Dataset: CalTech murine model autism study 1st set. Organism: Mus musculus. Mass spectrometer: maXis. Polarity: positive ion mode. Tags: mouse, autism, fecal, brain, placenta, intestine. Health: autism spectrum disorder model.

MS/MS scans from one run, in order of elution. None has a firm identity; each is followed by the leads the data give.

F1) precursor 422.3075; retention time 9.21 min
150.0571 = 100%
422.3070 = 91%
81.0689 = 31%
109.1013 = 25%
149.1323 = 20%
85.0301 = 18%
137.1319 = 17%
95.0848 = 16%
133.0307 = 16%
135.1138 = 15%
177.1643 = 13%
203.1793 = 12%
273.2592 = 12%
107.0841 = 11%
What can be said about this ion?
Ion formula probably C25H44NO2S+.
Fragment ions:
- 81.0689: C6H9+
- 95.0848: C7H11+
- 107.0841: C8H11+
- 109.1013: C8H13+
- 133.0307: C5H9O2S+
- 137.1319: C10H17+
- 149.1323: C11H17+
- 150.0571: C5H12NO2S+
- 177.1643: C13H21+
- 203.1793: C15H23+
- 273.2592: C17H37S+
- 422.3070: C25H44NO2S+ (precursor)
Ranked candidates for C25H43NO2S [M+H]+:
- CSCCC(NCC=C(C)CCC=C(C)CCC=C(C)CCC=C(C)C)C(=O)O (in silico) 12%
- not listed 88%

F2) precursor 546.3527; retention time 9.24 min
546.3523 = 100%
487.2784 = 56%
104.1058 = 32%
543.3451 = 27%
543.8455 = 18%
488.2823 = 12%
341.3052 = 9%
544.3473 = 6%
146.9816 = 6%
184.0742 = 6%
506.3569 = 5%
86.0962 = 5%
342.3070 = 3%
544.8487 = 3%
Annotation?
Likely the lipid LPC 18:0 (C26H54NO7P, [M+Na]+).
Fragment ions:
- 86.0962: C5H12N+
- 104.1058: C5H14NO+
- 146.9816: C2H5NaO4P+
- 184.0742: C12H10NO+
- 341.3052: C21H41O3+
- 487.2784: C23H45NaO7P+ loss of C3H9N
- 546.3523: C26H54NNaO7P+ (precursor)

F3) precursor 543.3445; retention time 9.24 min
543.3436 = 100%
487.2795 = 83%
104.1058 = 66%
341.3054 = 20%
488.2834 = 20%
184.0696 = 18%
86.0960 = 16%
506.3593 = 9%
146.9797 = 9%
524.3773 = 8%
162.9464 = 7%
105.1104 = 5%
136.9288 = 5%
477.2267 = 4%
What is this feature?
Losses from the precursor: C4H8 to 487.2795. Small ions: 104.1058 C5H14NO+, 86.0960 C5H12N+. Often a marker: 104.1058 (choline), 86.0960 (leucine or isoleucine immonium); isomers are possible.

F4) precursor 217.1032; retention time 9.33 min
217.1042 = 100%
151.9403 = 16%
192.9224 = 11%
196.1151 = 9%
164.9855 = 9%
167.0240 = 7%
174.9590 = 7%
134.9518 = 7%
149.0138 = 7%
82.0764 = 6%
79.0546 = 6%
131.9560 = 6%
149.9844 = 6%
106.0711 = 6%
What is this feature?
Small ions: 79.0546 C6H7+.

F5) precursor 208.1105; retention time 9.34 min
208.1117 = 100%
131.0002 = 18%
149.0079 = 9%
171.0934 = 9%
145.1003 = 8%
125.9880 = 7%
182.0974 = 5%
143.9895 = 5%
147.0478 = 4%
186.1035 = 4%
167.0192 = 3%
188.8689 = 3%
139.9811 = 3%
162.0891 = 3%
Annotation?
Small ions: 145.1003 C11H13+.

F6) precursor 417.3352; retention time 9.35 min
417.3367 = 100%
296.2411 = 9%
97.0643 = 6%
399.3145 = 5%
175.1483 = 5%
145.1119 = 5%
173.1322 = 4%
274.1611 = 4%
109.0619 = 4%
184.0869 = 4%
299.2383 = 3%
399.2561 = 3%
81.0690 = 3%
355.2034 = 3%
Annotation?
Ion formula probably C27H45O3+.

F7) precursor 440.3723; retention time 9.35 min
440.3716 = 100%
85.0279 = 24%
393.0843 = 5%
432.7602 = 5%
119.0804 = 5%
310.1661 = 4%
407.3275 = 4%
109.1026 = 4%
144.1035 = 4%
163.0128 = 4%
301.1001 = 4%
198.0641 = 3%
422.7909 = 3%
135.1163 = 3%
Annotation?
A weak lead: CAR 19:1, C26H50NO4, [M]+.

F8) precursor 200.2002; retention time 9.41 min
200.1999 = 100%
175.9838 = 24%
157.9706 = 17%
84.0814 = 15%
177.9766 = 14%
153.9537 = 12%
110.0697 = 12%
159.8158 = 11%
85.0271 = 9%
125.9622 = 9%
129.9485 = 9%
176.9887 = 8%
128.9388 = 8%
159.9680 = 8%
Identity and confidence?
Ion formula probably C12H26NO+. A better scan would help confirm this.
